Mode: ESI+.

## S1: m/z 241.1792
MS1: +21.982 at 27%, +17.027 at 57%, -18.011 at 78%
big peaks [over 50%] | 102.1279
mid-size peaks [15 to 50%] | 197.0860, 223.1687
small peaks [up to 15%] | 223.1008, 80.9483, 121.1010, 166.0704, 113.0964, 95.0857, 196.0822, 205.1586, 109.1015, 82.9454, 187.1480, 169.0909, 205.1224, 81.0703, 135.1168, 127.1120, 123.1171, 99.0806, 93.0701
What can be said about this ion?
Best ion formula, uncertain: C14H25O3+. Much of the strong signal is not assigned to this ion. Retention time: 0.8 min. CE 25.

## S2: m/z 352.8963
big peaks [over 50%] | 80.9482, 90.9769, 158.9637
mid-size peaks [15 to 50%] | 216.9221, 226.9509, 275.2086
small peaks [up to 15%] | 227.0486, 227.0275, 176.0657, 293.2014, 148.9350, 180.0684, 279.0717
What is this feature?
Likely inorganic or metal-containing ion. Estimated probability 0.80. Retention time: 0.9 min. CE 25.

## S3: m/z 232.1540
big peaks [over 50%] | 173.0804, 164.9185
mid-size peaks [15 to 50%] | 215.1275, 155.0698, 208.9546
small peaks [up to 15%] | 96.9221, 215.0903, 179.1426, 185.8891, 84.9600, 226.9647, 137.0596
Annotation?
Best ion formula, uncertain: C11H22NO4+. Estimated probability 0.87. The spectrum may be mixed. Retention time: 0.2 min. CE 25.
Assigned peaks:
- 137.0596 = C8H9O2+
- 155.0698 = C8H11O3+
- 173.0804 = C8H13O4+
- 215.1275 = C11H19O4+

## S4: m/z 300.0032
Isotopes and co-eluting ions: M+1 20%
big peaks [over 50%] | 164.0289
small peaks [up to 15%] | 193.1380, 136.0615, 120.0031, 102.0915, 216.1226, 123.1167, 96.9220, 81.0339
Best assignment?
Unassigned. Retention time: 0.9 min. CE 25.

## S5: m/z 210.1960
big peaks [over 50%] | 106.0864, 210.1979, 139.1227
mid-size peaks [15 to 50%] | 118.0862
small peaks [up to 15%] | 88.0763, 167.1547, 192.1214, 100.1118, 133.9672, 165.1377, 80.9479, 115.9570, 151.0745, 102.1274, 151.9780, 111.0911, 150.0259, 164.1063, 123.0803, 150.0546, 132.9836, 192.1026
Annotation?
Best ion formula, uncertain: C12H24N3+. This spectrum alone may not be enough to confirm it. Retention time: 0.8 min. CE 25.

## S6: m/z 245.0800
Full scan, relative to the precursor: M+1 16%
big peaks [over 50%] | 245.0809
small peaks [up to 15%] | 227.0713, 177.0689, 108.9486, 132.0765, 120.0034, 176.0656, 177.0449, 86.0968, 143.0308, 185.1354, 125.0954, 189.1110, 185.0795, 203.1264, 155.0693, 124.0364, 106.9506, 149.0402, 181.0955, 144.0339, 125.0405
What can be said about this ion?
Losses from the precursor: H2O to 227.0713. Fragments with one fitting formula: 86.0968 C5H12N+. Retention time: 0.8 min. CE 25.

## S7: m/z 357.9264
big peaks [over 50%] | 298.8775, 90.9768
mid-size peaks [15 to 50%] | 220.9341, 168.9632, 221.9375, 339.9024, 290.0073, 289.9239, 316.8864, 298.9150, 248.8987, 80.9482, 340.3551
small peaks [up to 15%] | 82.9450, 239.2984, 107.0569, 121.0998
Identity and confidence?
Likely inorganic or metal-containing ion. Estimated probability 0.80. The spectrum may be mixed. Retention time: 0.5 min. CE 25.

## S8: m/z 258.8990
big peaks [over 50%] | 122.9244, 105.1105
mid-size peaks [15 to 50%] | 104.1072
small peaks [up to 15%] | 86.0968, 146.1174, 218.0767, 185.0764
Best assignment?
Probably not a sample metabolite as such: salt cluster ion, C3H3O6Na2K2+. Estimated probability 0.97. The spectrum may be mixed. Retention time: 0.9 min. CE 25.

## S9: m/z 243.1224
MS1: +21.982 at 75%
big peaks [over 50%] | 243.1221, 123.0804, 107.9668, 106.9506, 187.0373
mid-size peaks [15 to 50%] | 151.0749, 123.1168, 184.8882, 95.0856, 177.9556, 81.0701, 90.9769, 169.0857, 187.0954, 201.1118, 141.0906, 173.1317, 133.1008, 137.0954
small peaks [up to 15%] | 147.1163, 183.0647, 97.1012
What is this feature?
Best ion formula, uncertain: C12H19O5+. Retention time: 0.5 min. CE 25.

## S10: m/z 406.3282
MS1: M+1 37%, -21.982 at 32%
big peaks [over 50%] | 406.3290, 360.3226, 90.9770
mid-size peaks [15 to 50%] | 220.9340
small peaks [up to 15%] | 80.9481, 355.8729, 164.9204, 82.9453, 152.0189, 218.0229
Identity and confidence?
Ion formula C23H45NNaO3+; adduct and structure open. Another ion of the same compound would help confirm this. Retention time: 0.7 min. CE 25.

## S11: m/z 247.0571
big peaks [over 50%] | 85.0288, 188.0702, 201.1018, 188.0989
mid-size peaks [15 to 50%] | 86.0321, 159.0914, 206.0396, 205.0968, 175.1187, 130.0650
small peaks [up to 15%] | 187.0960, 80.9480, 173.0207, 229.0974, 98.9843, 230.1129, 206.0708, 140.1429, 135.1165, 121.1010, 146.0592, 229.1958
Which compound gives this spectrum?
Fragments with one fitting formula: 85.0288 C4H5O2+. Retention time: 0.8 min. CE 25.

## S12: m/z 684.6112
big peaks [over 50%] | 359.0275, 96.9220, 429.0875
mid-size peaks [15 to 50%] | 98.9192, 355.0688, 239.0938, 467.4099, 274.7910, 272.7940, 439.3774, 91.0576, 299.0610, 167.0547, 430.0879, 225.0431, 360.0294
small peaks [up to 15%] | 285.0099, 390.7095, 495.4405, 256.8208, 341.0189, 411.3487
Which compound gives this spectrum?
Likely siloxane background ion. Estimated probability 0.95. Retention time: 0.8 min. CE 25.

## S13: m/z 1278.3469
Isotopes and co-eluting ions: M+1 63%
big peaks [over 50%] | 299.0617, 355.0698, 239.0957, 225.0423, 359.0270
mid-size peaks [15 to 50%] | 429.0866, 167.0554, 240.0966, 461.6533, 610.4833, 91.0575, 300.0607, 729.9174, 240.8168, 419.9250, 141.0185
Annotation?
Likely siloxane background ion. Estimated probability 0.95. Retention time: 0.8 min. CE 25.

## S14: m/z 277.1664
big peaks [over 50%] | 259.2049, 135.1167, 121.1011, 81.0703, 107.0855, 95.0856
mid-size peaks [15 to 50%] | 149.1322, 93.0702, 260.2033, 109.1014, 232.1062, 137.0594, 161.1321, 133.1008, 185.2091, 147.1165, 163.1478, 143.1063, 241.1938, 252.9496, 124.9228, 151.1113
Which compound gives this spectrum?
Fragments with one fitting formula: 161.1321 C12H17+, 149.1322 C11H17+, 147.1165 C11H15+, 143.1063 C8H15O2+, 135.1167 C10H15+, 133.1008 C10H13+, 121.1011 C9H13+, 109.1014 C8H13+, 107.0855 C8H11+, 95.0856 C7H11+, 93.0702 C7H9+, 81.0703 C6H9+. Retention time: 1.0 min. CE 25.

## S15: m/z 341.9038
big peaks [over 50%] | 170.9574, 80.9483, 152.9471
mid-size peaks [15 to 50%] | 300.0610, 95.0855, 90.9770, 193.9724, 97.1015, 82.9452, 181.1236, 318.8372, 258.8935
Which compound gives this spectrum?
Likely inorganic or metal-containing ion. Estimated probability 0.80. Retention time: 0.8 min. CE 25.

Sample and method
Organism or sample type: Homo sapiens
Acquired on: ABI Sciex 6600 TripleTOF
Sample metadata: material: Cultured cells; genotype: circLARP2 knockout; strain: PLC/PRF/5 (PLC) hepatocellular carcinoma cell line; chromatography: HILIC; ACQUITY UPLC BEH Amide (100 x 2.1mm,1.7um)
Title: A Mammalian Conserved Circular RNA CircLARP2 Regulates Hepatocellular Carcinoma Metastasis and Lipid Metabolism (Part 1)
